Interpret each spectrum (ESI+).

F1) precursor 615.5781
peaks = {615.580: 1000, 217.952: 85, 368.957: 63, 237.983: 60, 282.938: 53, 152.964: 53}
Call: Ion formula C38H76N2NaO2+; adduct and structure open. Another ion of the same compound would help confirm this. Observed at 11.9 min.

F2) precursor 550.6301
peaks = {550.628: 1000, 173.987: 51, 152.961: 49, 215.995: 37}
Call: Likely inorganic or metal-containing ion. Estimated probability 0.80. Observed at 11.6 min.

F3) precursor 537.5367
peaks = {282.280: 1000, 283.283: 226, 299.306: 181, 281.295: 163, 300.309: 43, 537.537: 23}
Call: Tentatively N-[2-(hexadecanoylamino)ethyl]hexadecanamide, CCCCCCCCCCCCCCCC(=O)NCCNC(=O)CCCCCCCCCCCCCCC or a related isomer (C34H68N2O2, [M+H]+). Class: Fatty Acyls. Estimated probability 0.68. Observed at 12.0 min.
Structure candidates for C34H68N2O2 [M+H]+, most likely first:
- 0.68 N-[2-(hexadecanoylamino)ethyl]hexadecanamide, CCCCCCCCCCCCCCCC(=O)NCCNC(=O)CCCCCCCCCCCCCCC
- 0.32 something else

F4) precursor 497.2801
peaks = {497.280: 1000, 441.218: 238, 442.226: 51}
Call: Ion formula probably C32H37N2O3+. A better scan would help confirm this. Estimated probability 0.75. Observed at 8.2 min.

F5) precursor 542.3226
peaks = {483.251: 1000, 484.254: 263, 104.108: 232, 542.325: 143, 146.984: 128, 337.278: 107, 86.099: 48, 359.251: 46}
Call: Ion formula probably C26H50NNaO7P+. A better scan would help confirm this. Observed at 6.8 min.

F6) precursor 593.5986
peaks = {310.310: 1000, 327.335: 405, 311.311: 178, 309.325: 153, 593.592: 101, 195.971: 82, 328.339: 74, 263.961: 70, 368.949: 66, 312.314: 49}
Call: Tentatively CCCCCCCCCCCCCCCCCC(=O)NCCNC(=O)CCCCCCCCCCCCCCCCC or a related isomer (C38H76N2O2, [M+H]+). A better scan would help confirm this. Estimated probability 0.69. Observed at 12.0 min.
Structure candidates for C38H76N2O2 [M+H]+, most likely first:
- 0.69 CCCCCCCCCCCCCCCCCC(=O)NCCNC(=O)CCCCCCCCCCCCCCCCC
- 0.31 something else

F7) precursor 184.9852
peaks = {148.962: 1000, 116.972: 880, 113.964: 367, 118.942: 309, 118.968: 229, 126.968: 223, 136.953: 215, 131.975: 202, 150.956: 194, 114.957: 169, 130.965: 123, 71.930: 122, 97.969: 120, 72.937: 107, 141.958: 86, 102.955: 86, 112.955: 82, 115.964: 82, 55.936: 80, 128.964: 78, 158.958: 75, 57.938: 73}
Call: Likely inorganic or metal-containing ion. Estimated probability 0.80. Observed at 13.3 min.

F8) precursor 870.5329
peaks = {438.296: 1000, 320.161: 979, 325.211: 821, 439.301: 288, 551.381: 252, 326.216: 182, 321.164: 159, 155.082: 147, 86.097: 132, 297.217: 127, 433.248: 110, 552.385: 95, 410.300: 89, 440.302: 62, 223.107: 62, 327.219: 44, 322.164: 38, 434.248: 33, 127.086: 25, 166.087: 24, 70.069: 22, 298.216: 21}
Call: Ion formula probably C45H72N7O10+. Estimated probability 0.64. Observed at 6.7 min.

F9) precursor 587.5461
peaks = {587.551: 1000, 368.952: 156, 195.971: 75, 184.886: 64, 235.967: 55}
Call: Likely inorganic or metal-containing ion. Estimated probability 0.65. Observed at 13.1 min.

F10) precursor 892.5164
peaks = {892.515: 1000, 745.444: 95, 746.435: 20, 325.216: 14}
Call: Ion formula probably C45H71N7NaO10+. A better scan would help confirm this. Estimated probability 0.78. Observed at 6.7 min.

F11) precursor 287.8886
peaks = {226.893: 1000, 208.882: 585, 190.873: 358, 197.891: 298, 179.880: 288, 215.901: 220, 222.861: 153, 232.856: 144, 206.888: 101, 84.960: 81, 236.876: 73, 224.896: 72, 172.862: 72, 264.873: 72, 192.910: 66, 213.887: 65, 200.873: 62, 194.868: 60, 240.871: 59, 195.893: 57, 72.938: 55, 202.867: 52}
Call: Likely inorganic or metal-containing ion. Estimated probability 0.80. Observed at 13.3 min.

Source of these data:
Source given for the study: food metagenome
MS platform: maXis
Preparation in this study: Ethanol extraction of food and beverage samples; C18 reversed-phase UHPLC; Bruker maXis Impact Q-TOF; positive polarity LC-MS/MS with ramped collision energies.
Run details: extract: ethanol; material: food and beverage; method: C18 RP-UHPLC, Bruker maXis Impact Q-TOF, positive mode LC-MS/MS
Title: Global Foodomics dataset 3500
MassIVE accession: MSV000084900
